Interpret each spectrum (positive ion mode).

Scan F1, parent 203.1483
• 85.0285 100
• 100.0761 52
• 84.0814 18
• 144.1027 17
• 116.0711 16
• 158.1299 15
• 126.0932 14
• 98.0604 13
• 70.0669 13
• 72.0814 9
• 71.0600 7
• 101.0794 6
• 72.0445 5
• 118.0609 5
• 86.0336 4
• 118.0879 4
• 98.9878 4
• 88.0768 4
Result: Unknown. Retention time: 0.3 min.

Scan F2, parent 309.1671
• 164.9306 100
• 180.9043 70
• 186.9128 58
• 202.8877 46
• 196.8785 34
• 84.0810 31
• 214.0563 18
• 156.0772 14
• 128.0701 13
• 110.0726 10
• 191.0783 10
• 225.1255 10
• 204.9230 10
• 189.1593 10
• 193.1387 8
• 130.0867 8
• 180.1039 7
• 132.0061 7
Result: Low-mass fragments fit 156.0772 C6H10N3O2+, 130.0867 C6H12NO2+, 84.0810 C5H10N+. Commonly read as 84.0810 (lysine or pipecolate immonium), though other structures fit. Retention time: 0.2 min.

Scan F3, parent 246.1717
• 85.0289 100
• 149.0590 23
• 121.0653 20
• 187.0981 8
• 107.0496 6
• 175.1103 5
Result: Ion formula probably C12H24NO4+. (p = 0.90). Retention time: 1.8 min.
Annotated peaks: 85.0289: C4H5O2+ | 107.0496: C7H7O+ | 121.0653: C8H9O+ | 187.0981: C9H15O4+ (C3H9N lost)

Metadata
Organism: Homo sapiens
Instrument: maXis
Material: urine
Treatment: after probiotic supplement
Clinical group: pregnant
Method: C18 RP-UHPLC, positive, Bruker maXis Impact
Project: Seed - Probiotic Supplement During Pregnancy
